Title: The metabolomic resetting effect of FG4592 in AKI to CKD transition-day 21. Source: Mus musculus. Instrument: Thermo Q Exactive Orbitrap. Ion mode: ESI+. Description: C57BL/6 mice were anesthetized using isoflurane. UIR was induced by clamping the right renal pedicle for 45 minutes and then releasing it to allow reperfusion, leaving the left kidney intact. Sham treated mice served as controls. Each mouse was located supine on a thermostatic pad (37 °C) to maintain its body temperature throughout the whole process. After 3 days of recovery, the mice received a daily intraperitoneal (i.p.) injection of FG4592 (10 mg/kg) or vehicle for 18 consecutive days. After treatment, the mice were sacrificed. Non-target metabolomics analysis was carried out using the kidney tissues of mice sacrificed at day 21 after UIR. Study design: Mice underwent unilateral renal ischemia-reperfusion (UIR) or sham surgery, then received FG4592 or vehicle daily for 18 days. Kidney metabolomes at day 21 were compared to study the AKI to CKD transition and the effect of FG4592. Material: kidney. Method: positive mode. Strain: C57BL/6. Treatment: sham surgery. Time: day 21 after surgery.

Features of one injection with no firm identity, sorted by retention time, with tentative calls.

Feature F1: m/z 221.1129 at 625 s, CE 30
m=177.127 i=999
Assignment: The ion is C8H17N2O5+. This scan alone may not settle the call. Much of the strong signal is not assigned to this ion.

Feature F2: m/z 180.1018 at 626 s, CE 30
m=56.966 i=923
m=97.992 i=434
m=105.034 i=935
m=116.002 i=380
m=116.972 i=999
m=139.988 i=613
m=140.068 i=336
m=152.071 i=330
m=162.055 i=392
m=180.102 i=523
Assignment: The ion is C10H14NO2+. Much of the strong signal is not assigned to this ion. The spectrum may be mixed.

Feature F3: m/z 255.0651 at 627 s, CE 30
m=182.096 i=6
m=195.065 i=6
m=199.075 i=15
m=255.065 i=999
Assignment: The ion is C15H11O4+. This scan alone may not settle the call.

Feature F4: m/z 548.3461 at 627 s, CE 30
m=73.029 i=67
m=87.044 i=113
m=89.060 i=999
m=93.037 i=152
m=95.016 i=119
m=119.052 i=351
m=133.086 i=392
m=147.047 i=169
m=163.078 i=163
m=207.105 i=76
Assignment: Fragments with one fitting formula: 133.086 C6H13O3+, 89.060 C4H9O2+, 87.044 C4H7O2+, 73.029 C3H5O2+. Possible markers: 133.086 (polyethylene glycol unit), 89.060 (polyethylene glycol unit). Formula: undetermined. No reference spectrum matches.

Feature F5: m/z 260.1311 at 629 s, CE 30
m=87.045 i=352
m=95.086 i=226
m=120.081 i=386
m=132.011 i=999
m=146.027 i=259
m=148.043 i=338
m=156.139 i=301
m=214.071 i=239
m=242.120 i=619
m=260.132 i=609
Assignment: Best ion formula, uncertain: C12H22NO3S+. (p = 0.78).
Fragment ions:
  87.045: C4H7O2+
  95.086: C7H11+
  120.081: C8H10N+
  132.011: C4H6NO2S+
  146.027: C5H8NO2S+
  148.043: C5H10NO2S+
  156.139: C9H18NO+
  242.120: C12H20NO2S+
  260.132: precursor

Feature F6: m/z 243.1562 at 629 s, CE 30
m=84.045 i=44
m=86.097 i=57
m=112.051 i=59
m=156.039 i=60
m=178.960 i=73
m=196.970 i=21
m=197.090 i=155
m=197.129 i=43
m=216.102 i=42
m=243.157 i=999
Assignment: Fragments with one fitting formula: 112.051 C4H6N3O+. Formula: undetermined. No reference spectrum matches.

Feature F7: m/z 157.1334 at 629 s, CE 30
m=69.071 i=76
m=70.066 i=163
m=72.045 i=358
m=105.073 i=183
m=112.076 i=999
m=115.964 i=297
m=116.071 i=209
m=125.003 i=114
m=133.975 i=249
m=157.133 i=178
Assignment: C8H17N2O+; most likely C8H16N2O as [M+H]+. No structure assigned. (p = 0.81) The spectrum may be mixed.
Fragment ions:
  69.071: C5H9+
  70.066: C4H8N+
  72.045: C3H6NO+
  112.076: C6H10NO+
  157.133: precursor

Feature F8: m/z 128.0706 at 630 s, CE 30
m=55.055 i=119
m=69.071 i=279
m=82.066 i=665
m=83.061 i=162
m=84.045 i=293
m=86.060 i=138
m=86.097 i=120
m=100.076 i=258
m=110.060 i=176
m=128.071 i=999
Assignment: Best ion formula, uncertain: C6H10NO2+. (p = 0.81).
Fragment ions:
  55.055: C4H7+
  69.071: C5H9+
  82.066: C5H8N+
  84.045: C4H6NO+
  86.060: C4H8NO+
  100.076: C5H10NO+
  110.060: C6H8NO+
  128.071: precursor

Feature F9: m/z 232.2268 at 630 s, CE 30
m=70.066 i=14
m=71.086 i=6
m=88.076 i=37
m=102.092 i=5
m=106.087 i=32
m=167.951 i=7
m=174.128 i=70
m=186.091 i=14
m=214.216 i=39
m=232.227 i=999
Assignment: The ion is C13H30NO2+. (p = 1.00).
Fragment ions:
  71.086: C5H11+
  214.216: C13H28NO+
  232.227: precursor

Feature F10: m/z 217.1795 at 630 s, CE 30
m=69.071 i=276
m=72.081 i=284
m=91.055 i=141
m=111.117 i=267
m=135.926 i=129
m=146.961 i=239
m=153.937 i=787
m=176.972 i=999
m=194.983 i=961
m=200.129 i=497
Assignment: C12H25O3+; most likely C12H24O3 as [M+H]+. No structure assigned. Much of the strong signal is not assigned to this ion.

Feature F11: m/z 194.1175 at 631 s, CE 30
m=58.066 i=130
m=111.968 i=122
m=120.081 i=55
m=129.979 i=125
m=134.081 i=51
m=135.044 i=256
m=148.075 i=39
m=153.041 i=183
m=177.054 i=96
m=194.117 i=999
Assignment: The ion is C11H16NO2+.

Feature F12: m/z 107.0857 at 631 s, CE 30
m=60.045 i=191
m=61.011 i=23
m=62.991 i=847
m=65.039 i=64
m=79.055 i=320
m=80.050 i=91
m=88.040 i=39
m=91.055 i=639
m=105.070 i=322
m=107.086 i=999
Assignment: The ion is C8H11+.

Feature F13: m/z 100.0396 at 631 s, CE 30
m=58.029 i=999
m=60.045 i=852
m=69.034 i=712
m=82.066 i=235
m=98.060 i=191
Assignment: C4H6NO2+; most likely C4H5NO2 as [M+H]+. No structure assigned. (p = 0.81) The spectrum may be mixed.
Fragment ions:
  58.029: C2H4NO+

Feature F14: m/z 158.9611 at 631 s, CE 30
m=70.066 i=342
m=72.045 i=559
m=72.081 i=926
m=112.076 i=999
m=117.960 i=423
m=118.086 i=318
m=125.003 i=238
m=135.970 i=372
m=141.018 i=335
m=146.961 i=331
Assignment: Formula: undetermined. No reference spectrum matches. The spectrum may be mixed.

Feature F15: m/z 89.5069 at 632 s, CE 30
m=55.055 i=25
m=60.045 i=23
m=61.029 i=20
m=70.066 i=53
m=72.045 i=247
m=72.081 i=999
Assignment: Formula: undetermined. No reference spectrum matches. The spectrum may be mixed.
